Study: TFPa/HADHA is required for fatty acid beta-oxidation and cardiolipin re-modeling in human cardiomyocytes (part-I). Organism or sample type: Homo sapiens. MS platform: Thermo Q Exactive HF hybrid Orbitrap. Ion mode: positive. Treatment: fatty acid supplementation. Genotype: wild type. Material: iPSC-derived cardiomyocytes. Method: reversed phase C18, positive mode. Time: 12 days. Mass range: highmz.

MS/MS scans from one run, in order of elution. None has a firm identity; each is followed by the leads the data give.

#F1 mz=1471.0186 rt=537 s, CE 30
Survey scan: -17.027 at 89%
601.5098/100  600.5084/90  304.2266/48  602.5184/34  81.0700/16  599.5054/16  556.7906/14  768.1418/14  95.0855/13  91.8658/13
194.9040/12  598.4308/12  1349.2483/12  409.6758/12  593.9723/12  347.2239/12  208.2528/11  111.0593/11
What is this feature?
Fragments with one fitting formula: 95.0855 C7H11+, 81.0700 C6H9+.

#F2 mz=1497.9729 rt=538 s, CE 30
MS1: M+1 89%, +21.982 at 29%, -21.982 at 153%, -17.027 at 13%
274.9690/100[C3H10NaO9P2+]  599.5015/46  899.4875/46  625.5146/35  873.4632/33  81.0700/27[C6H9+]  1497.9779/22[precursor]  95.0854/21[C7H11+]  304.2088/17  256.9587/15[C3H8NaO8P2+]
176.9925/12[C3H7NaO5P+]  93.0697/6[C7H9+]  278.9402/6  79.0543/6[C6H7+]  107.0850/5[C8H11+]  123.1170/5[C9H15+]  121.1008/5[C9H13+]  109.1013/4[C8H13+]
Best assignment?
Likely formula C83H144O17P2 ([M+Na]+, ion C83H144NaO17P2+). Likely class: Glycerophospholipids. Estimated probability 0.73.

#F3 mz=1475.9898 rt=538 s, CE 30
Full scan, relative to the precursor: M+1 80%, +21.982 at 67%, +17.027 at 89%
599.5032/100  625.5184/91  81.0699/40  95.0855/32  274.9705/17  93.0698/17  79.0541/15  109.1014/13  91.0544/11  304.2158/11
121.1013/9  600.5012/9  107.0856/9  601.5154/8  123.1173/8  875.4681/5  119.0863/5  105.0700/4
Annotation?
Best ion formula, uncertain: C83H145O17P2+. Some main peaks are unassigned, so the spectrum may be mixed.

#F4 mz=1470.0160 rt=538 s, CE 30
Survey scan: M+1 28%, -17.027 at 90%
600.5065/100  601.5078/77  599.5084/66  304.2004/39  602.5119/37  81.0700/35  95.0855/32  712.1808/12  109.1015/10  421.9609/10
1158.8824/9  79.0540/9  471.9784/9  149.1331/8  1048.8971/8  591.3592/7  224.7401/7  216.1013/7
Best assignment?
Fragments with one fitting formula: 149.1331 C11H17+, 109.1015 C8H13+, 95.0855 C7H11+, 81.0700 C6H9+, 79.0540 C6H7+.

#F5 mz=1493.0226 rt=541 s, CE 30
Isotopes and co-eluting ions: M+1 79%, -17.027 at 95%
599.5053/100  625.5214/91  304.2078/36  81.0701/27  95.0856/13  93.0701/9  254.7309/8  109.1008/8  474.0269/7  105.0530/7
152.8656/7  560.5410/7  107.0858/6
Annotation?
Best ion formula, uncertain: C83H148NO17P2+. Some main peaks are unassigned, so the spectrum may be mixed.

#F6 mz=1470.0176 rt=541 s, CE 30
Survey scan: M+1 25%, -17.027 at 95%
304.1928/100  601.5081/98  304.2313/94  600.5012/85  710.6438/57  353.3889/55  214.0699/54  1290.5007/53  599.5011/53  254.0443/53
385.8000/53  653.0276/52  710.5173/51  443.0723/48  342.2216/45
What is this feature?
Composition C81H148NO17P2+; not identified further. The selected precursor is its M+1 isotope peak.

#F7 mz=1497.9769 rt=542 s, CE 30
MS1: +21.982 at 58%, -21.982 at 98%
274.9692/100[C3H10NaO9P2+]  873.4630/37  599.5024/32  899.4781/31  625.5196/30  256.9589/23[C3H8NaO8P2+]  81.0699/22[C6H9+]  95.0856/18[C7H11+]  1497.9828/15[precursor]  176.9921/12[C3H7NaO5P+]
93.0698/10[C7H9+]  123.1167/9[C9H15+]  79.0542/9[C6H7+]  107.0851/9[C8H11+]  195.0029/8[C3H9NaO6P+]  304.2206/7  109.1011/4[C8H13+]  119.0857/4[C9H11+]
Annotation?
Likely formula C83H144O17P2 ([M+Na]+, ion C83H144NaO17P2+). Estimated probability 0.74.

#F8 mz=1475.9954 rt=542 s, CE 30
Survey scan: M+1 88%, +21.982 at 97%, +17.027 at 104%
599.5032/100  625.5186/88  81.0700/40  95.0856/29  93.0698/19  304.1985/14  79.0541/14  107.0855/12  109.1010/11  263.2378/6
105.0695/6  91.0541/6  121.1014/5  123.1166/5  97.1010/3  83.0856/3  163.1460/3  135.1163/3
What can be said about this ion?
Best ion formula, uncertain: C83H145O17P2+. Some main peaks are unassigned, so the spectrum may be mixed.

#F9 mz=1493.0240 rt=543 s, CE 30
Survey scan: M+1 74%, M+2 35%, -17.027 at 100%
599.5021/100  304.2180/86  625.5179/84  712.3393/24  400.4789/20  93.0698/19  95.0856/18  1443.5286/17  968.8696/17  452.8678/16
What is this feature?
Best ion formula, uncertain: C83H148NO17P2+. A better scan would help confirm this. Some main peaks are unassigned, so the spectrum may be mixed.

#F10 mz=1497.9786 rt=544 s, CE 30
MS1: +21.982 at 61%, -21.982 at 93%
274.9697/100[C3H10NaO9P2+]  899.4724/49  625.5189/44  599.5004/42  873.4576/35  304.2231/26  256.9579/22[C3H8NaO8P2+]  81.0697/12[C6H9+]  95.0857/11[C7H11+]  200.8915/8
93.0700/7[C7H9+]  105.0698/7[C8H9+]  109.1012/6[C8H13+]  1331.7379/6  378.0067/6  92.9234/5
What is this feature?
Likely formula C83H144O17P2 ([M+Na]+, ion C83H144NaO17P2+). Estimated probability 0.72.

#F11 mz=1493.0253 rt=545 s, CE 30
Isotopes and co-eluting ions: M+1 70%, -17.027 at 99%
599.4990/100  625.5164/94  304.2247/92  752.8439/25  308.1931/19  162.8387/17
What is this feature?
Best ion formula, uncertain: C83H148NO17P2+. A better scan would help confirm this. Some main peaks are unassigned, so the spectrum may be mixed.

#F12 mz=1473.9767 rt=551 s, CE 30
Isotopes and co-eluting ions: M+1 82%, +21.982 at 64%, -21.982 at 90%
274.9696/100[C3H10NaO9P2+]  873.4667/33  875.4799/32  601.5220/29  599.5052/29  304.2011/25  95.0853/24[C7H11+]  256.9595/15[C3H8NaO8P2+]  1473.9640/9[precursor]  109.1010/9[C8H13+]
81.0698/8[C6H9+]  195.0037/8[C3H9NaO6P+]  81.9985/6  711.7198/5  79.0542/5[C6H7+]  176.9922/5[C3H7NaO5P+]  874.4561/5  600.5118/5
Which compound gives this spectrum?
Probably CL 72:7, C81H144O17P2, as [M+Na]+. Estimated probability 0.72.

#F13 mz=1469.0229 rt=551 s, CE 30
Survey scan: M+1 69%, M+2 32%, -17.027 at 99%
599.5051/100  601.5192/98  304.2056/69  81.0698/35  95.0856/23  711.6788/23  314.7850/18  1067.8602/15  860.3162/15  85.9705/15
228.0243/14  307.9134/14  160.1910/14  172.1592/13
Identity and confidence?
Best ion formula, uncertain: C81H148NO17P2+. Some main peaks are unassigned, so the spectrum may be mixed.

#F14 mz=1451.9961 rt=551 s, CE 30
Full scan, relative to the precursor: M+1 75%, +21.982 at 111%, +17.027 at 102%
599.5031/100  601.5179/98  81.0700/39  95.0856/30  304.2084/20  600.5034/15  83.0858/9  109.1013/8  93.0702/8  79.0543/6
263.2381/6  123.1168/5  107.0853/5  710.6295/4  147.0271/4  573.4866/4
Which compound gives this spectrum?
Best ion formula, uncertain: C81H145O17P2+. Some main peaks are unassigned, so the spectrum may be mixed.

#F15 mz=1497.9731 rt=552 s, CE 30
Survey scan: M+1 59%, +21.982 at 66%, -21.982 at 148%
274.9688/100[C3H10NaO9P2+]  278.9392/95[C3H4O13P+]  198.9751/58  601.5165/52  304.2009/51  897.4586/30  95.0856/30[C7H11+]  81.0700/29[C6H9+]  599.5032/24  710.6273/20
296.9510/20  623.4955/17  1008.3840/16  176.9920/15[C3H7NaO5P+]  602.5334/14  540.5687/14  83.0855/13[C6H11+]  77.0372/13
Identity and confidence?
Tentatively the lipid CL 74:9 (C83H144O17P2, [M+Na]+). Another ion of the same compound would help confirm this. Estimated probability 0.66.

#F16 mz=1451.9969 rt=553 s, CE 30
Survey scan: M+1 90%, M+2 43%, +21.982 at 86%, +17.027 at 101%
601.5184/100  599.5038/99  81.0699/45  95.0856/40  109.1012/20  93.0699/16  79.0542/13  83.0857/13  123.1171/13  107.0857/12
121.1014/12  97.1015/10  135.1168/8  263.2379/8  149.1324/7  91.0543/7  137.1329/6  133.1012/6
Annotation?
Best ion formula, uncertain: C81H145O17P2+. Some main peaks are unassigned, so the spectrum may be mixed.

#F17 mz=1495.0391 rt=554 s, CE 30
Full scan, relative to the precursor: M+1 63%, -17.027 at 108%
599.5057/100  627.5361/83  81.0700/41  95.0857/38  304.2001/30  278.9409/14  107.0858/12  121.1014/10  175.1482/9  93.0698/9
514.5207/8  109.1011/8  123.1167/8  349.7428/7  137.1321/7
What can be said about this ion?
Best ion formula, uncertain: C83H150NO17P2+. Some main peaks are unassigned, so the spectrum may be mixed.

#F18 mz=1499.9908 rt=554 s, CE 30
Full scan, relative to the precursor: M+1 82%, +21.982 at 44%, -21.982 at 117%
274.9692/100[C3H10NaO9P2+]  599.5034/39  901.4976/39  873.4672/33  627.5342/33  81.0699/24[C6H9+]  256.9589/23[C3H8NaO8P2+]  95.0854/23[C7H11+]  1500.0012/19[precursor]  93.0697/10[C7H9+]
109.1007/10[C8H13+]  304.2227/9  176.9930/6[C3H7NaO5P+]  79.0541/5[C6H7+]  304.1858/4  123.1168/4[C9H15+]  83.0852/4[C6H11+]  195.0031/4
Best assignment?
Best ion formula, uncertain: C83H146NaO17P2+. Estimated probability 0.80.

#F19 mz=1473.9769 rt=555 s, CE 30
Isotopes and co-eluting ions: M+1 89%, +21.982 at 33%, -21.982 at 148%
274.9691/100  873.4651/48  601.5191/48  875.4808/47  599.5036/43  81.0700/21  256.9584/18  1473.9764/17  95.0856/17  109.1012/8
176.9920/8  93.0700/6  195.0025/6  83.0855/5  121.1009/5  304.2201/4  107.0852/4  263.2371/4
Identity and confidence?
Probably CL 72:7, C81H144O17P2, as [M+Na]+. Some main peaks are unassigned, so the spectrum may be mixed.

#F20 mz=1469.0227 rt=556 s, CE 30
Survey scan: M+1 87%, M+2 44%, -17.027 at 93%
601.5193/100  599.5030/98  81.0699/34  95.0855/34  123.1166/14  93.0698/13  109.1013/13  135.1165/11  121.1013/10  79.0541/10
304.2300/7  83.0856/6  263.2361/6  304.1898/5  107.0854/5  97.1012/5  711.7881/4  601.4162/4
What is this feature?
Composition C81H148NO17P2+; not identified further. Some main peaks are unassigned, so the spectrum may be mixed.

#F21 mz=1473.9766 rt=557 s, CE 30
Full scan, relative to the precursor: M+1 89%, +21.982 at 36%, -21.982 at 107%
274.9691/100[C3H10NaO9P2+]  875.4792/40  599.5032/37  601.5193/37  873.4639/36  81.0698/20[C6H9+]  1473.9773/20[precursor]  95.0857/19[C7H11+]  256.9587/19[C3H8NaO8P2+]  176.9926/9[C3H7NaO5P+]
109.1012/8[C8H13+]  195.0023/7[C3H9NaO6P+]  304.1996/7  93.0698/6[C7H9+]  123.1171/5[C9H15+]  79.0542/3  121.1012/3  83.0858/3
What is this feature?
Probably CL 72:7, C81H144O17P2, as [M+Na]+. Estimated probability 0.74.

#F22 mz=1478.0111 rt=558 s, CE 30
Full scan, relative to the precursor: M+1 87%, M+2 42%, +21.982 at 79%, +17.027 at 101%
599.5035/100  627.5353/86  81.0700/59[C6H9+]  95.0856/53[C7H11+]  109.1014/23[C8H13+]  93.0698/18[C7H9+]  79.0542/15[C6H7+]  123.1168/14[C9H15+]  121.1016/13[C9H13+]  107.0855/12[C8H11+]
83.0853/10[C6H11+]  263.2366/10[C18H31O+]  601.5186/9  91.0541/9[C7H7+]  133.1013/8[C10H13+]  135.1166/8[C10H15+]  137.1331/8[C10H17+]  304.2274/7
What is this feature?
Best ion formula, uncertain: C83H147O17P2+. Estimated probability 0.75.

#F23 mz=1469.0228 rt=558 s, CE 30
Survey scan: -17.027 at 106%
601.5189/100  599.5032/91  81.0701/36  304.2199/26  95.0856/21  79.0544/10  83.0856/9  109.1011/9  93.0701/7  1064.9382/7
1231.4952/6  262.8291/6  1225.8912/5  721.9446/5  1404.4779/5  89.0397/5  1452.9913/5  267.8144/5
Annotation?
Best ion formula, uncertain: C81H148NO17P2+. Some main peaks are unassigned, so the spectrum may be mixed.

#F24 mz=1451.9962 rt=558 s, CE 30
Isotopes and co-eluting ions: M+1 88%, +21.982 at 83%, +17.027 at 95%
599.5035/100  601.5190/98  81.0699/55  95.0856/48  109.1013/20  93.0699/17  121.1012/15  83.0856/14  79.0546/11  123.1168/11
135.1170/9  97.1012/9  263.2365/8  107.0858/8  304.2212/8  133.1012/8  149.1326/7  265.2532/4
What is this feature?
Best ion formula, uncertain: C81H145O17P2+. Some main peaks are unassigned, so the spectrum may be mixed.

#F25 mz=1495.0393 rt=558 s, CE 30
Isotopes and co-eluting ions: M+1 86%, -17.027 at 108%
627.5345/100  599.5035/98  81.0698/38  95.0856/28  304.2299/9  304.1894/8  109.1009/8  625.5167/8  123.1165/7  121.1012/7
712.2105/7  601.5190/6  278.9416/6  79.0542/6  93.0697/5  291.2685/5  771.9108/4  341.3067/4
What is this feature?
Best ion formula, uncertain: C83H150NO17P2+. Some main peaks are unassigned, so the spectrum may be mixed.
